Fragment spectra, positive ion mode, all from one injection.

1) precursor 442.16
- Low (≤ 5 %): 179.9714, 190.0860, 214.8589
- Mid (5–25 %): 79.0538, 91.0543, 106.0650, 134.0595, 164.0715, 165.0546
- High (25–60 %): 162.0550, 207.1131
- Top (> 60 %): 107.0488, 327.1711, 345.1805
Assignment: Small ions: 107.0488 C7H7O+, 106.0650 C7H8N+, 91.0543 C7H7+, 79.0538 C6H7+. No formula scored well. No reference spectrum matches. Eluted at 457 s.

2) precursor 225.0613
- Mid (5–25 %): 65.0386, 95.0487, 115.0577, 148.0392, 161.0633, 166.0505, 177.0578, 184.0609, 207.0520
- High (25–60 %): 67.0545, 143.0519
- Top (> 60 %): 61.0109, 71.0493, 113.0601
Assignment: No formula scored well. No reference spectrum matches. Eluted at 271 s.

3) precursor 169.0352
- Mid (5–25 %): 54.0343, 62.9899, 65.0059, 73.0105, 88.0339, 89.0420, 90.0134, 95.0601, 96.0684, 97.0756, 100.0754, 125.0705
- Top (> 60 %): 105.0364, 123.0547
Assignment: No formula scored well. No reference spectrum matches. Eluted at 371 s.

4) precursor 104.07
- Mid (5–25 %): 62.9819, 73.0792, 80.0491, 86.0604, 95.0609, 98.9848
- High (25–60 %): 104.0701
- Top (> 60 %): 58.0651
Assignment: Small ions: 86.0604 C4H8NO+, 58.0651 C3H8N+. No formula scored well. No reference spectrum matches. Eluted at 101 s.

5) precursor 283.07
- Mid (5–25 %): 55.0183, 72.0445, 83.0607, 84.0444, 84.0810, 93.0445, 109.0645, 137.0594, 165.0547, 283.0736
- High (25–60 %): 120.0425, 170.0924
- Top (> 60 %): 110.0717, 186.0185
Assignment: Small ions: 109.0645 C7H9O+, 93.0445 C5H5N2+, 84.0810 C5H10N+, 84.0444 C4H6NO+, 83.0607 C4H7N2+, 72.0445 C3H6NO+, 55.0183 C3H3O+. No formula scored well. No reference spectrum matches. Eluted at 280 s.

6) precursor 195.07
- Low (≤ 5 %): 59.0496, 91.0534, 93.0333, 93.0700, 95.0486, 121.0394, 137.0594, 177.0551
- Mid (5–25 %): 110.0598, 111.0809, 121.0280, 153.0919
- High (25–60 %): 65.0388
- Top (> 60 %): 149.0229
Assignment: Small ions: 65.0388 C5H5+. No formula scored well. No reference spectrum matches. Eluted at 262 s.

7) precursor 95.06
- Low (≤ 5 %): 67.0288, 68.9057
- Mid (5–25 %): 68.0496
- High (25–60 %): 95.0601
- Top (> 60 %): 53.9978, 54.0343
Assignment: Small ions: 68.0496 C4H6N+, 54.0343 C3H4N+. No formula scored well. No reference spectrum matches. Eluted at 4 s.

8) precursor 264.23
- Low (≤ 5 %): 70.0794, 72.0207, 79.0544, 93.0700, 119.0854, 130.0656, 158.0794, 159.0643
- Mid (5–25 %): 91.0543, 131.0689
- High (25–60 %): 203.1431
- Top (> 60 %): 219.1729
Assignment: No formula scored well. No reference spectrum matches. Eluted at 375 s.

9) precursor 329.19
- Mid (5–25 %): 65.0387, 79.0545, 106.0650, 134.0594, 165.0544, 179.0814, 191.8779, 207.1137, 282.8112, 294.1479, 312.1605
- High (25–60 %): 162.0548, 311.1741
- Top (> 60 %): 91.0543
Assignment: Small ions: 106.0650 C7H8N+, 91.0543 C7H7+, 79.0545 C6H7+, 65.0387 C5H5+. No formula scored well. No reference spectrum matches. Eluted at 438 s.

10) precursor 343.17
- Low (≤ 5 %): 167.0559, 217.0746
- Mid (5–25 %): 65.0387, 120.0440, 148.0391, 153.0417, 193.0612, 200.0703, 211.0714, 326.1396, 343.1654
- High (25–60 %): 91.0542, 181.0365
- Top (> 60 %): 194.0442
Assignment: Small ions: 91.0542 C7H7+, 65.0387 C5H5+. No formula scored well. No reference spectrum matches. Eluted at 452 s.

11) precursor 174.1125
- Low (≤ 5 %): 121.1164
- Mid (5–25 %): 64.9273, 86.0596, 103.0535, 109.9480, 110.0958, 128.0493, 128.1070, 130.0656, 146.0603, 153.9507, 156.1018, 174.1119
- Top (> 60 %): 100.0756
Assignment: Small ions: 156.1018 C8H14NO2+, 128.1070 C7H14NO+, 110.0958 C7H12N+, 100.0756 C5H10NO+, 86.0596 C4H8NO+. No formula scored well. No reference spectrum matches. Eluted at 363 s.

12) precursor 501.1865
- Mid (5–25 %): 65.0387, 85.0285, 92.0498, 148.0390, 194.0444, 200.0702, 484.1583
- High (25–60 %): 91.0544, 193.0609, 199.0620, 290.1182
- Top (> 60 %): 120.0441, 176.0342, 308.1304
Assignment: Small ions: 92.0498 C6H6N+, 91.0544 C7H7+, 85.0285 C4H5O2+, 65.0387 C5H5+. No formula scored well. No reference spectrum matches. Eluted at 269 s.

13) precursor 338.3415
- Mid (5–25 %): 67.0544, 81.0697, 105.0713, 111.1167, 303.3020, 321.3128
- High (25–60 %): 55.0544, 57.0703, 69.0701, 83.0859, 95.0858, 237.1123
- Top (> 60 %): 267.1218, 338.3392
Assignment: Small ions: 111.1167 C8H15+, 95.0858 C7H11+, 83.0859 C6H11+, 81.0697 C6H9+, 69.0701 C5H9+, 67.0544 C5H7+, 57.0703 C4H9+, 55.0544 C4H7+. No formula scored well. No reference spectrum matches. Eluted at 221 s.

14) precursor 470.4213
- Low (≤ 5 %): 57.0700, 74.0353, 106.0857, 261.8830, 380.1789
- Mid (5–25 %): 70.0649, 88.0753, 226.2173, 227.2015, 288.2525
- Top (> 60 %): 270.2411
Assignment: Small ions: 88.0753 C4H10NO+, 70.0649 C4H8N+. No formula scored well. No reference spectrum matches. Eluted at 210 s.

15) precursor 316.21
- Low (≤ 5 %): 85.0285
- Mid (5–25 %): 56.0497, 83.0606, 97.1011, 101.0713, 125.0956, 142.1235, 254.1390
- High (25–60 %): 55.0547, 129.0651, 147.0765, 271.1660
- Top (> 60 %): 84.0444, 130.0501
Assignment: Small ions: 101.0713 C4H9N2O+, 97.1011 C7H13+, 84.0444 C4H6NO+, 83.0606 C4H7N2+, 56.0497 C3H6N+, 55.0547 C4H7+. No formula scored well. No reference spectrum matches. Eluted at 428 s.

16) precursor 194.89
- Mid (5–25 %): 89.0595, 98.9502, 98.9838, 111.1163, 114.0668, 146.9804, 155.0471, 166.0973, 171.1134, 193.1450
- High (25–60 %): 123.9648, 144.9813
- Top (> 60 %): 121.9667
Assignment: Reads as inorganic or metal-containing ion. (p = 0.80). Eluted at 7 s.

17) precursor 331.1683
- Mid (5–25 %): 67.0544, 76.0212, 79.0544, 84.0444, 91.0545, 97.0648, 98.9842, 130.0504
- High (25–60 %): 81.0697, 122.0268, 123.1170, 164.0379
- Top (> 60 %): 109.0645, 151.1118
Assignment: Small ions: 151.1118 C10H15O+, 130.0504 C5H8NO3+, 123.1170 C9H15+, 109.0645 C7H9O+, 97.0648 C6H9O+, 91.0545 C7H7+, 81.0697 C6H9+, 79.0544 C6H7+. No formula scored well. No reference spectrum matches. Eluted at 231 s.

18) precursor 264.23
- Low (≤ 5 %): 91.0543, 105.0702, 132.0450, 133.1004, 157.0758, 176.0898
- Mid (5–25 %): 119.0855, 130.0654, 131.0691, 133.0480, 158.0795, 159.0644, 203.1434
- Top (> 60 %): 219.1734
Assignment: No formula scored well. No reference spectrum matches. Eluted at 308 s.

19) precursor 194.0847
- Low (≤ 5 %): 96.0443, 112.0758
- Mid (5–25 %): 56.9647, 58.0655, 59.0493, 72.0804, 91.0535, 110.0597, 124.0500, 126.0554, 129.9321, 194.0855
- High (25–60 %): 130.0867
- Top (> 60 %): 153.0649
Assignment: Small ions: 130.0867 C6H12NO2+, 72.0804 C4H10N+, 59.0493 C3H7O+, 58.0655 C3H8N+. No formula scored well. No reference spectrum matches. Eluted at 341 s.

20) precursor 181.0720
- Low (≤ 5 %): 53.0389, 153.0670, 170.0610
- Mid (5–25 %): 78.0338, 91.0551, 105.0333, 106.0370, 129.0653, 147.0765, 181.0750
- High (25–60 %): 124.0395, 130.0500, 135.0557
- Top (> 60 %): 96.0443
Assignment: Small ions: 130.0500 C5H8NO3+, 124.0395 C6H6NO2+, 96.0443 C5H6NO+, 78.0338 C5H4N+. No formula scored well. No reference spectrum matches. Eluted at 432 s.

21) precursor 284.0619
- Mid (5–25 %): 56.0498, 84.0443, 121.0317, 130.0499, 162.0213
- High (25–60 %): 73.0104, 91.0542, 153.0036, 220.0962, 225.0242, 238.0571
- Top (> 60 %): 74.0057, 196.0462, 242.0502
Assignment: Small ions: 84.0443 C4H6NO+, 56.0498 C3H6N+. No formula scored well. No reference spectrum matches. Eluted at 268 s.

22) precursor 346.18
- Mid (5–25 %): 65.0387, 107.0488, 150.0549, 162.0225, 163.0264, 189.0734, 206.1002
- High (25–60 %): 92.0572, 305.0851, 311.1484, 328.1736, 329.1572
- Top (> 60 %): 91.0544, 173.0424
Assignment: Small ions: 107.0488 C7H7O+, 91.0544 C7H7+, 65.0387 C5H5+. No formula scored well. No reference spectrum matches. Eluted at 469 s.

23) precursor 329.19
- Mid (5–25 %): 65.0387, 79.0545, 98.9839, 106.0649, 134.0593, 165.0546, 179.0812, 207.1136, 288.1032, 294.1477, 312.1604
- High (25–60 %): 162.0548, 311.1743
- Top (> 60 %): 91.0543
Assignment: Small ions: 106.0649 C7H8N+, 91.0543 C7H7+, 79.0545 C6H7+, 65.0387 C5H5+. No formula scored well. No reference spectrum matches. Eluted at 272 s.

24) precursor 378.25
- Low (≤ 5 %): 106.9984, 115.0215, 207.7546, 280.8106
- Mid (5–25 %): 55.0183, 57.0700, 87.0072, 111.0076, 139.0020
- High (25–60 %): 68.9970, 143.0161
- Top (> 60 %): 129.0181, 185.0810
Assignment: Small ions: 111.0076 C5H3O3+, 87.0072 C3H3O3+, 57.0700 C4H9+, 55.0183 C3H3O+. No formula scored well. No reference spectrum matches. Eluted at 214 s.

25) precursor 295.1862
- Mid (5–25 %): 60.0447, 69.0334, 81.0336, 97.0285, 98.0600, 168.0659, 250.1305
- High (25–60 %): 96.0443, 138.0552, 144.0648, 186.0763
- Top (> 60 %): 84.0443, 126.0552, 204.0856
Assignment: Small ions: 84.0443 C4H6NO+, 81.0336 C5H5O+, 69.0334 C4H5O+, 60.0447 C2H6NO+. No formula scored well. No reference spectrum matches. Eluted at 436 s.

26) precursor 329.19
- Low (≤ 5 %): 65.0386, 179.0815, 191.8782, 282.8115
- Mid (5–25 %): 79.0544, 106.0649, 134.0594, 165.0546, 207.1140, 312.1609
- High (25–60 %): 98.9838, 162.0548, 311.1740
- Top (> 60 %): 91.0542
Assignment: Small ions: 106.0649 C7H8N+, 91.0542 C7H7+, 79.0544 C6H7+. No formula scored well. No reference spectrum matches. Eluted at 404 s.

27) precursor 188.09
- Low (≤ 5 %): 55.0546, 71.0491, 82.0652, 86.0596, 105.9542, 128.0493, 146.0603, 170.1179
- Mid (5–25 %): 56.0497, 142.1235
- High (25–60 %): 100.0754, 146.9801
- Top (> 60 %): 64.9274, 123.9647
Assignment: Small ions: 100.0754 C5H10NO+, 56.0497 C3H6N+. No formula scored well. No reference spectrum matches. Eluted at 294 s.

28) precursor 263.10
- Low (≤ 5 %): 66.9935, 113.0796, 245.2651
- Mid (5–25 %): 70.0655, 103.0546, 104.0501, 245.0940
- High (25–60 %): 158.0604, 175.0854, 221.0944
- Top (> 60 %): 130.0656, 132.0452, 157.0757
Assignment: Small ions: 104.0501 C7H6N+, 103.0546 C8H7+, 70.0655 C4H8N+. No formula scored well. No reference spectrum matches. Eluted at 386 s.

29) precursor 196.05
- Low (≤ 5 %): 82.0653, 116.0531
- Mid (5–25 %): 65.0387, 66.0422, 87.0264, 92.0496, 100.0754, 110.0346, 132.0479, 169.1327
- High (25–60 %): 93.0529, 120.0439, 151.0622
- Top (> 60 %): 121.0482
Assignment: Small ions: 92.0496 C6H6N+, 65.0387 C5H5+. No formula scored well. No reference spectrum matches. Eluted at 447 s.

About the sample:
Sample origin: Homo sapiens
MS platform: Q Exactive
Run details: clinical group: resistant hypertension patients; method: pHILIC, Q Exactive, positive mode MS/MS; smoking: NonSmoker; extract: chloroform/methanol/water (1:3:1); material: urine
Dataset: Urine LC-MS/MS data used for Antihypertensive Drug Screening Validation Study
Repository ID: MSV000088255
